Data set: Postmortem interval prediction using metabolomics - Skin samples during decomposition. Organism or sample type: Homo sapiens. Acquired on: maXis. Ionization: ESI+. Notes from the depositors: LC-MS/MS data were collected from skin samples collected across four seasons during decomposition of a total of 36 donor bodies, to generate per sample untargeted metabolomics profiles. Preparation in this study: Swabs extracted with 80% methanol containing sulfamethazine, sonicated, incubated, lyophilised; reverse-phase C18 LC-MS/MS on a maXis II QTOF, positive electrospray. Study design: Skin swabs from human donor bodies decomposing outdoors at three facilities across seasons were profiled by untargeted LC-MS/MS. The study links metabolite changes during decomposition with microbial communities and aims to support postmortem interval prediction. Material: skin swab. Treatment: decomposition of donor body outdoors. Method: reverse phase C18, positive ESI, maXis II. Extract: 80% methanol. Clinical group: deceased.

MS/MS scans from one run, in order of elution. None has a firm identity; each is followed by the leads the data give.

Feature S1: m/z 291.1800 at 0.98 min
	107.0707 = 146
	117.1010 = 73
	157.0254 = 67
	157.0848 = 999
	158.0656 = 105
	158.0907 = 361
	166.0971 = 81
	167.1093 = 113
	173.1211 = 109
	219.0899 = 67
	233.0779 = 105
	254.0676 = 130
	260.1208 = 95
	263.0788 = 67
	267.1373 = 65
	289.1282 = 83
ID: Small ions: 117.1010 C5H13N2O+. Ranked ion formulas (unconfirmed): C15H23N4O2+ (58% of fragment height).

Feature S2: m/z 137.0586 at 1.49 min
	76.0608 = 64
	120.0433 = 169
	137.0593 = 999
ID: Best ion formula, uncertain: C8H9O2+. This scan alone may not settle the call.

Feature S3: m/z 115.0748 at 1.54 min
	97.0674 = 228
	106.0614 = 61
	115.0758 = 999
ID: Best ion formula, uncertain: C6H11O2+. May be an in-source fragment.

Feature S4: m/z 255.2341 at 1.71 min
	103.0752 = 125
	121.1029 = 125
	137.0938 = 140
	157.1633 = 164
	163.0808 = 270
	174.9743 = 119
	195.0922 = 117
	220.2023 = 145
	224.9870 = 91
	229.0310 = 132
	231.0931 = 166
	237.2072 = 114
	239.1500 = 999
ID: Best ion formula, uncertain: C16H31O2+. This scan alone may not settle the call. Much of the strong signal is not assigned to this ion.

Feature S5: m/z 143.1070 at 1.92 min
	97.0951 = 154
	102.9711 = 133
	107.0867 = 344 <C8H11+ loss of 2 H2O>
	124.0860 = 66
	125.0959 = 356 <C8H13O+ loss of H2O>
	134.1253 = 160
	143.1081 = 999 <C8H15O2+ precursor>
ID: Likely formula C8H14O2 ([M+H]+, ion C8H15O2+). This scan alone may not settle the call.
Structure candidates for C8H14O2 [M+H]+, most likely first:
gamma-Octanolactone, CCCCC1CCC(=O)O1 (18%)
CCCC1CCCC(=O)O1 (10%)
other (72%)

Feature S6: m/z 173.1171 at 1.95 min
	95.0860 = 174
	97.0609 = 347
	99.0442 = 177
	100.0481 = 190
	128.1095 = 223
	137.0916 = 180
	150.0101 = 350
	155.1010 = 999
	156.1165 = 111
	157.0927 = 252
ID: Best ion formula, uncertain: C9H17O3+. This ion alone may not settle the call. Much of the strong signal is not assigned to this ion.

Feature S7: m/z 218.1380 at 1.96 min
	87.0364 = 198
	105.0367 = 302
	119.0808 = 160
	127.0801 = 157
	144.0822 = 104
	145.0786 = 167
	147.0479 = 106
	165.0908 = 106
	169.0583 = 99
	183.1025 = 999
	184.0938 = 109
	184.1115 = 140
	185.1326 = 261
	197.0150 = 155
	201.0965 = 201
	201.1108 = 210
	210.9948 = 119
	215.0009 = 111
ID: Best ion formula, uncertain: C10H20NO4+. Much of the strong signal is not assigned to this ion.

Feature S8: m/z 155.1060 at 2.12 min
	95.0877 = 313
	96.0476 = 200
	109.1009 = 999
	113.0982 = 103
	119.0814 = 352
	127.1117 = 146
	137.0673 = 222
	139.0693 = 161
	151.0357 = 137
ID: Likely formula C9H14O2 ([M+H]+, ion C9H15O2+).

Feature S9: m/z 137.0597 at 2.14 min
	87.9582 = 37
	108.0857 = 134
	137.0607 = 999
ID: Composition C8H9O2+; not identified further. This scan alone may not settle the call.

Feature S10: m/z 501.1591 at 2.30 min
	185.0834 = 33
	219.0409 = 33
	233.0702 = 53
	237.0168 = 31
	242.1331 = 27
	253.0575 = 35 <C8H13O9+>
	259.0476 = 31 <C10H11O8+>
	279.0782 = 28
	281.1336 = 29 <C13H22NaO5+>
	283.1390 = 27 <C11H23O8+>
	313.1047 = 28 <C18H17O5+ loss of C2H13NaO8>
	315.1435 = 27
	317.0631 = 44
	370.1290 = 30
	411.0911 = 38
	439.7656 = 29
	499.1082 = 30
	501.1565 = 999 <C20H30NaO13+ precursor>
ID: Best ion formula, uncertain: C20H30NaO13+. This ion alone may not settle the call.

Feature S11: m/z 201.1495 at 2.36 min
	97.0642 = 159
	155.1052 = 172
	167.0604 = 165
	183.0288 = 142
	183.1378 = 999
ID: Ranked ion formulas (unconfirmed): C11H21O3+ (65% of fragment height). The first would be C11H20O3 as [M+H]+. Under C11H21O3+: fragment formulas: 183.1378 C11H19O2+, 155.1052 C9H15O2+, 97.0642 C6H9O+.

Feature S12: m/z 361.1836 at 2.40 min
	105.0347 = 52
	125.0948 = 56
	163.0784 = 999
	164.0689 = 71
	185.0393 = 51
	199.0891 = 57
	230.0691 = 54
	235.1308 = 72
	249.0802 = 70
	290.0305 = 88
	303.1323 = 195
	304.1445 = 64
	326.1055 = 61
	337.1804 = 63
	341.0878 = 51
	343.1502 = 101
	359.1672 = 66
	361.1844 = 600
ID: Best ion formula, uncertain: C20H26NO5+. What was isolated is the M+1 isotope of that ion.

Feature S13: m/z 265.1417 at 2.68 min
	105.0344 = 52 <C7H5O+ loss of C8H16O3>
	160.9557 = 23
	161.0584 = 21 <C10H9O2+ loss of C5H12O2>
	165.0889 = 20
	175.0639 = 30
	189.0540 = 20
	191.0362 = 20
	197.2064 = 19
	207.0338 = 20
	207.0997 = 318 <C12H15O3+ loss of C3H6O>
	208.0987 = 55
	215.0205 = 27
	223.1308 = 22 <C13H19O3+ loss of C2H2O>
	247.0049 = 21
	247.0667 = 21
	249.1406 = 29
	263.1107 = 23
	265.1410 = 999 <C15H21O4+ precursor>
ID: Composition C15H21O4+; not identified further. This scan alone may not settle the call.

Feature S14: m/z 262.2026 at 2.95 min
	85.1022 = 50 <C6H13+ loss of C7H15NO4>
	99.0727 = 58
	111.0074 = 69
	123.0473 = 55
	123.1199 = 53
	135.0833 = 76
	173.1093 = 61
	175.1147 = 70
	189.1081 = 54
	205.0740 = 108
	209.1562 = 267
	215.1243 = 174
	227.1644 = 999 <C13H23O3+ loss of H2O + NH3>
	227.2055 = 62
	228.1692 = 178
	229.1469 = 57
	235.0489 = 103
	245.1078 = 53
ID: Likely formula C13H24O4 ([M+NH4]+, ion C13H28NO4+). This scan alone may not settle the call.

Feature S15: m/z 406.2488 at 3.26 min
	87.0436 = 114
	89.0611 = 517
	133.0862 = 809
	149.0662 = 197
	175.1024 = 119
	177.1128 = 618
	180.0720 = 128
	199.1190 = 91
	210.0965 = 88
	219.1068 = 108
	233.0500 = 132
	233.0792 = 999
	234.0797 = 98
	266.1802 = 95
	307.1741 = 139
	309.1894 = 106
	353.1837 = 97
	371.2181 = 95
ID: Small ions: 89.0611 C4H9O2+, 87.0436 C4H7O2+. Often a marker: 89.0611 (polyethylene glycol unit); isomers are possible.

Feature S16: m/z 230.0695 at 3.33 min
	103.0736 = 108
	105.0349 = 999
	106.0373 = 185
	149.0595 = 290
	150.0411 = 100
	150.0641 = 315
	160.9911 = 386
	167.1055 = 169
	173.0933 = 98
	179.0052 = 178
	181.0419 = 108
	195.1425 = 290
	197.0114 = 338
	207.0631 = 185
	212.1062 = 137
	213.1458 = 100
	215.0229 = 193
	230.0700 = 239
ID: Ranked ion formulas (unconfirmed): C8H13N3O3P+ (45% of fragment height).

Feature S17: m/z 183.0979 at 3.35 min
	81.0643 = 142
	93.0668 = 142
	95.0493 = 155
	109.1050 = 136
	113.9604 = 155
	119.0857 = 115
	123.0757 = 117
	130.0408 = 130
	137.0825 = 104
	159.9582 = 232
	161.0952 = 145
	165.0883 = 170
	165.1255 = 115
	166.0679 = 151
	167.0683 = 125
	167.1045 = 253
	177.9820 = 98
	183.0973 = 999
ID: Best ion formula, uncertain: C6H11N6O+.

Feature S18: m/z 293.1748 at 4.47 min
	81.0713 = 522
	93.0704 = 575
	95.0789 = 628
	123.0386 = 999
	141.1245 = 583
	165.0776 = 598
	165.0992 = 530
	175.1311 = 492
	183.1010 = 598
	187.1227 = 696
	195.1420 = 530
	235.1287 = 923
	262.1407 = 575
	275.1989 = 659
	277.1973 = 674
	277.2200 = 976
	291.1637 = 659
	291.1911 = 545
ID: Best ion formula, uncertain: C17H25O4+. This scan alone may not settle the call. Much of the strong signal is not assigned to this ion.

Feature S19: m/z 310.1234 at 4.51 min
	100.0225 = 450 <C4H6NS+>
	116.0166 = 483 <C4H6NOS+ loss of C8H19O3P>
	118.0116 = 88
	118.0320 = 343 <C4H8NOS+ loss of C8H17O3P>
	155.1068 = 103
	166.9573 = 999 <C3H4O4PS+ loss of C9H21N>
	167.9612 = 85
	184.9673 = 70
	197.9960 = 70
	207.9800 = 74
	223.0189 = 290 <C7H12O4PS+ loss of C5H13N>
	224.0198 = 72
	254.0646 = 409
	275.1756 = 64
	279.0841 = 210 <C11H20O4PS+ loss of CH5N>
	291.1928 = 76
	293.2097 = 172
	310.1220 = 715 <C12H25NO4PS+ precursor>
ID: Likely formula C12H24NO4PS ([M+H]+, ion C12H25NO4PS+).

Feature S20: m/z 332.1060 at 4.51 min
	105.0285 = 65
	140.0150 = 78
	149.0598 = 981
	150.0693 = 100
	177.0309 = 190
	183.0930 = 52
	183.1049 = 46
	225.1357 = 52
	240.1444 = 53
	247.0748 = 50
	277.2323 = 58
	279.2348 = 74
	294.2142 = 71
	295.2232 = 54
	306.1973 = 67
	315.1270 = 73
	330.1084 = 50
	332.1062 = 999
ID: Best ion formula, uncertain: C12H24NNaO4PS+. This ion alone may not settle the call.

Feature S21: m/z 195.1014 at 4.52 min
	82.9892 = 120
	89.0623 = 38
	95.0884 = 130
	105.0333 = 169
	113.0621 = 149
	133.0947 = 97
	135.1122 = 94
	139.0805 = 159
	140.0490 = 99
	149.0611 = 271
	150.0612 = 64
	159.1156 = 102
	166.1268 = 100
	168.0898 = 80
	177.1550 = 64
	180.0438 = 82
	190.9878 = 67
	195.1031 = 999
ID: Best ion formula, uncertain: C11H15O3+. This scan alone may not settle the call.

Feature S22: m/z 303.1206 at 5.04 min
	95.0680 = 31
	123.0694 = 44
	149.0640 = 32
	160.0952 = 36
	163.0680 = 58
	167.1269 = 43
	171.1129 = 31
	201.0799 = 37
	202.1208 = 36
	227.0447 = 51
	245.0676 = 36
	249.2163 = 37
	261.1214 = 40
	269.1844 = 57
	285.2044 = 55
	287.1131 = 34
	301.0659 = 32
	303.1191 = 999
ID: Unassigned.

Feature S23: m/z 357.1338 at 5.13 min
	105.0069 = 75
	147.0464 = 135
	149.0587 = 936 <C9H9O2+>
	150.0621 = 150
	163.0704 = 158
	189.1152 = 118
	191.0715 = 999 <C11H11O3+ loss of C9H10O3>
	192.0612 = 77
	199.1261 = 115
	200.9862 = 95
	253.1443 = 82
	283.0401 = 77
	286.0495 = 87
	297.0936 = 75
	355.1384 = 90
	355.1791 = 112
	355.2129 = 80
	355.2886 = 137
ID: Likely formula C20H20O6 ([M+H]+, ion C20H21O6+).
Structure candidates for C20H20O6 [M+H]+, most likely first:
COc1ccc2c(c1OC)C(=O)OC2CC(=O)c1c(C)cc(C)cc1O (20%)
other (80%)

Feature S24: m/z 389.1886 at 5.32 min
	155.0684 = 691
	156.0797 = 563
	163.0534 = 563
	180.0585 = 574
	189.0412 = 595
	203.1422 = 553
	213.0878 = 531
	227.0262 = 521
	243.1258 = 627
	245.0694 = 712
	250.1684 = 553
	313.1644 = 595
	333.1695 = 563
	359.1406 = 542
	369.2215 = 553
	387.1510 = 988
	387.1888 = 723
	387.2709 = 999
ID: Best ion formula, uncertain: C20H30NaO6+. This scan alone may not settle the call.

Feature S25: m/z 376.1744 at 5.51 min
	105.0204 = 55
	105.0350 = 120 <C7H5O+>
	149.0312 = 122
	149.0614 = 999 <C9H9O2+>
	150.0477 = 111
	150.0683 = 165
	166.0738 = 50
	225.1103 = 56 <C12H17O4+ loss of C8H9NO2>
	233.0695 = 55
	244.0449 = 47
	249.1183 = 62
	249.1465 = 77 <C15H21O3+ loss of C5H5NO3>
	315.1267 = 60
	316.1191 = 60 <C17H18NO5+ loss of C3H8O>
	317.2164 = 51
	337.1056 = 49
	359.1129 = 45
	374.2309 = 49
ID: Best ion formula, uncertain: C20H26NO6+.
Structure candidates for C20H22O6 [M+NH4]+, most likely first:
Triethylene glycol dibenzoate, O=C(OCCOCCOCCOC(=O)c1ccccc1)c1ccccc1 (14%)
other (86%)
